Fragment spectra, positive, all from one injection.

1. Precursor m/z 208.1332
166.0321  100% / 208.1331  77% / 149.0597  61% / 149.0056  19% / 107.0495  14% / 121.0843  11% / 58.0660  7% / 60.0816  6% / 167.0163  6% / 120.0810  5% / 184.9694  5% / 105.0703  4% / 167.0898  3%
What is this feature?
Composition C12H18NO2+; not identified further. It comes off at 4.7 min.

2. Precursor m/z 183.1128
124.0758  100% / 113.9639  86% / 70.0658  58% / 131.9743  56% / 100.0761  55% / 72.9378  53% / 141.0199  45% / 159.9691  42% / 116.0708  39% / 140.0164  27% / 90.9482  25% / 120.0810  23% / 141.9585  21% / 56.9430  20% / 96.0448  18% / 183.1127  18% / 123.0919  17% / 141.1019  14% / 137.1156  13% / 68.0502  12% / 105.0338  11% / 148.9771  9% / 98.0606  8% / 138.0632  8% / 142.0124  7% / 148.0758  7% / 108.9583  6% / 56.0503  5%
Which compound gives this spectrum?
Ion formula probably C9H15N2O2+. Some main peaks are unassigned, so the spectrum may be mixed. It comes off at 4.7 min.

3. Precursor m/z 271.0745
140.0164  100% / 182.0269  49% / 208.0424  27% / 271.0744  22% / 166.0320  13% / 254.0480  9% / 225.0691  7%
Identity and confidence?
Likely 3-(Cystein-S-yl)paracetamol, CC(=O)Nc1ccc(O)c(SCC(N)C(=O)O)c1 (C11H14N2O4S, [M+H]+). Likely class: Carboxylic acids and derivatives. It comes off at 4.7 min.
Peak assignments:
  140.0164: C6H6NOS+
  166.0320: C8H8NOS+
  182.0269: C8H8NO2S+ (*Sc1cc(NC(C)=O)ccc1O)
  208.0424: C10H10NO2S+ (loss of CH5NO2)
  225.0691: C10H13N2O2S+ (loss of CH2O2)
  254.0480: C11H12NO4S+ (loss of NH3)
  271.0744: C11H15N2O4S+ precursor
Chance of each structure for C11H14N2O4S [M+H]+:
  3-(Cystein-S-yl)paracetamol, CC(=O)Nc1ccc(O)c(SCC(N)C(=O)O)c1 75%
  CC(=O)Nc1ccc(O)cc1SCC(N)C(=O)O 4%
  not listed 21%

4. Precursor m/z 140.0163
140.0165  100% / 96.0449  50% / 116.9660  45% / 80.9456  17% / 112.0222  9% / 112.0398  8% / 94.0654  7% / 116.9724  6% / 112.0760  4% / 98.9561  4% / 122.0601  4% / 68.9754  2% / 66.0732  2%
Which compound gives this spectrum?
Ion formula probably C6H6NOS+. The call may need more than this one scan. It comes off at 4.7 min.

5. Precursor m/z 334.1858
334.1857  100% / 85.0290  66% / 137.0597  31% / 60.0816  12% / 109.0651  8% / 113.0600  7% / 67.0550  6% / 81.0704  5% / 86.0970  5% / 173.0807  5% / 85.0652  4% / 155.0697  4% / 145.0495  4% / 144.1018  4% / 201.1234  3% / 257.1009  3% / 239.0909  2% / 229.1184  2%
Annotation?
Tentatively the lipid CAR 8:1;O3 (C15H27NO7, [M+H]+). It comes off at 4.7 min.
Peak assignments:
  60.0816: C3H10N+
  67.0550: C5H7+
  81.0704: C6H9+
  85.0290: C4H5O2+
  85.0652: C5H9O+
  86.0970: C5H12N+
  109.0651: C7H9O+
  113.0600: C6H9O2+
  137.0597: C8H9O2+
  144.1018: C7H14NO2+
  145.0495: C6H9O4+
  173.0807: C8H13O4+
  334.1857: C15H28NO7+ precursor

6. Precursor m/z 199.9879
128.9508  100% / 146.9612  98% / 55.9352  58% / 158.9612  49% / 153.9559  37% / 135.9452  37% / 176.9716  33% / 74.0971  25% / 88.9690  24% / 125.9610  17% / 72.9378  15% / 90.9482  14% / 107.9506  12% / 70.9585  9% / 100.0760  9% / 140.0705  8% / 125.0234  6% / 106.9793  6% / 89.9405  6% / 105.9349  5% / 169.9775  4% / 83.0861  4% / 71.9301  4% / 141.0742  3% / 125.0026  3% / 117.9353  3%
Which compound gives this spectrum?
Likely inorganic or metal-containing ion. It comes off at 4.7 min.

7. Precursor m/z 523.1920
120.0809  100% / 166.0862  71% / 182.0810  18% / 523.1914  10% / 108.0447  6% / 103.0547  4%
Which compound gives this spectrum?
By mass alone: 120.0809 C8H10N+, 108.0447 C6H6NO+. Commonly read as 120.0809 (phenylalanine immonium), though other structures fit. It comes off at 4.7 min.

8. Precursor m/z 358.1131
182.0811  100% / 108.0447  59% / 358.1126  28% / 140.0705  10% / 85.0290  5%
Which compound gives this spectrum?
[M+H]+ of C15H19NO9; a weak lead is COc1cc(NC(C)=O)ccc1OC1OC(C(=O)O)C(O)C(O)C1O or something close to it. It comes off at 4.7 min.
Peak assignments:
  85.0290: C4H5O2+
  108.0447: C6H6NO+
  140.0705: C7H10NO2+
  182.0811: C9H12NO3+
  358.1126: C15H20NO9+ precursor
Chance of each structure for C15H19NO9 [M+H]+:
  COc1cc(NC(C)=O)ccc1OC1OC(C(=O)O)C(O)C(O)C1O 68%
  COc1ccc(NC(C)=O)cc1OC1OC(C(=O)O)C(O)C(O)C1O (in silico) 3%
  not listed 29%

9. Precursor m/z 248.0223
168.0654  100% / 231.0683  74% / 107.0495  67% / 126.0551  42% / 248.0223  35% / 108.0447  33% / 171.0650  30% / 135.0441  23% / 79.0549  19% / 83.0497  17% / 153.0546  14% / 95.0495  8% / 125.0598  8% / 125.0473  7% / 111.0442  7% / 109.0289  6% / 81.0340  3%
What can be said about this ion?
Ion C8H10NO6S+, likely [M+H]+ of C8H9NO6S; structure open. It comes off at 4.7 min.
Peak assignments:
  79.0549: C6H7+
  83.0497: C5H7O+
  95.0495: C6H7O+
  107.0495: C7H7O+
  108.0447: C6H6NO+
  109.0289: C6H5O2+
  111.0442: C6H7O2+
  125.0598: C7H9O2+
  126.0551: C6H8NO2+
  135.0441: C8H7O2+
  153.0546: C8H9O3+ (loss of HNO3S)
  168.0654: C8H10NO3+ (loss of SO3)
  248.0223: C8H10NO6S+ precursor
Chance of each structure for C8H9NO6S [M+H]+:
  (5-acetamido-2-hydroxyphenyl) hydrogen sulfate, CC(=O)Nc1ccc(O)c(OS(=O)(=O)O)c1 27%
  CC(=O)Nc1ccc(OS(=O)(=O)O)c(O)c1 (in silico) 4%
  not listed 69%

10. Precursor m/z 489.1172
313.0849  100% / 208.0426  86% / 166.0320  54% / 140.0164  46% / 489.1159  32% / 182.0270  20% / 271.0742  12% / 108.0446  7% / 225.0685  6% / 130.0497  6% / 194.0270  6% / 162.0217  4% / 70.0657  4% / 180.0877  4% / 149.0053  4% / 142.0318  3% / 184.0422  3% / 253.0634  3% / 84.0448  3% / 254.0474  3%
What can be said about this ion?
Ion C19H25N2O11S+, likely [M+H]+ of C19H24N2O11S; structure open. It comes off at 4.7 min.
Peak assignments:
  108.0446: C6H6NO+
  130.0497: C5H8NO3+
  140.0164: C6H6NOS+
  166.0320: C8H8NOS+
  182.0270: C8H8NO2S+
  194.0270: C9H8NO2S+
  208.0426: C10H10NO2S+
  489.1159: C19H25N2O11S+ precursor
Chance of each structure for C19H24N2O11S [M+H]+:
  CC(=O)Nc1ccc(O)c(SCC(NC(C)=O)C(=O)OC2OC(C(=O)O)C(O)C(O)C2O)c1 (in silico) 14%
  CC(=O)Nc1ccc(OC2OC(C(=O)O)C(O)C(O)C2O)c(SCC(NC(C)=O)C(=O)O)c1 (in silico) 9%
  not listed 77%

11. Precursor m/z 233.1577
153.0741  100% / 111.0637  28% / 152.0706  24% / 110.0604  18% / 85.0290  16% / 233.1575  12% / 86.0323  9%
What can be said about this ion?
Composition C11H22NO4+; not identified further. What was isolated is the M+1 isotope of that ion. It comes off at 4.8 min.

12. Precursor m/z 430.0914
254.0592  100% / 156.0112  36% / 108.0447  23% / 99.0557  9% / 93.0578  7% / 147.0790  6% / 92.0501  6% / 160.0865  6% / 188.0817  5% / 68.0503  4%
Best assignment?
Likely Cc1cc(N(C2OC(C(=O)O)C(O)C(O)C2O)S(=O)(=O)c2ccc(N)cc2)no1 (C16H19N3O9S, [M+H]+). It comes off at 4.8 min.
Peak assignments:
  68.0503: C4H6N+
  92.0501: C6H6N+ (*c1ccc(N)cc1)
  99.0557: C4H7N2O+
  108.0447: C6H6NO+
  156.0112: C6H6NO2S+ (*S(=O)(=O)c1ccc(N)cc1)
  160.0865: C9H10N3+
  188.0817: C10H10N3O+
  254.0592: C10H12N3O3S+ (*N(c1cc(C)on1)S(=O)(=O)c1ccc(N)cc1)
Chance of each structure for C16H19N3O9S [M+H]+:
  Cc1cc(N(C2OC(C(=O)O)C(O)C(O)C2O)S(=O)(=O)c2ccc(N)cc2)no1 72%
  Cc1cc(N(C(=O)C2OC(O)C(O)C(O)C2O)S(=O)(=O)c2ccc(N)cc2)no1 4%
  not listed 24%

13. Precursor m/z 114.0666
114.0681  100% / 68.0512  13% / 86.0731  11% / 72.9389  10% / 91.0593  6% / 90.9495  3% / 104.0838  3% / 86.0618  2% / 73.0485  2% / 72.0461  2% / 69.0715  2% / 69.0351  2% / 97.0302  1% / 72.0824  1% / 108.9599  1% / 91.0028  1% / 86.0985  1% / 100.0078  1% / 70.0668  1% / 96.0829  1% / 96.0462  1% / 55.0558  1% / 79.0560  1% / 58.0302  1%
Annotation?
Ion formula probably C4H8N3O+. The call may need more than this one scan. It comes off at 4.8 min.

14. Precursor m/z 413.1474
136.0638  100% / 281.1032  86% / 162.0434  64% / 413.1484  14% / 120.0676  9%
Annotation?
Likely metal adduct ion. It comes off at 4.8 min.

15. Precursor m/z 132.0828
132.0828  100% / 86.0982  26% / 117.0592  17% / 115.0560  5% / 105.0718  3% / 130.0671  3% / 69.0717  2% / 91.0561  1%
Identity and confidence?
Precursor loses NH3 to 115.0560, HCN to 105.0718. It comes off at 4.8 min.

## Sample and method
Organism: Homo sapiens
Study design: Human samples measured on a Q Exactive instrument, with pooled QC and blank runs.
Method: Q Exactive
Study: data grenoble-08-06-2020-blabla
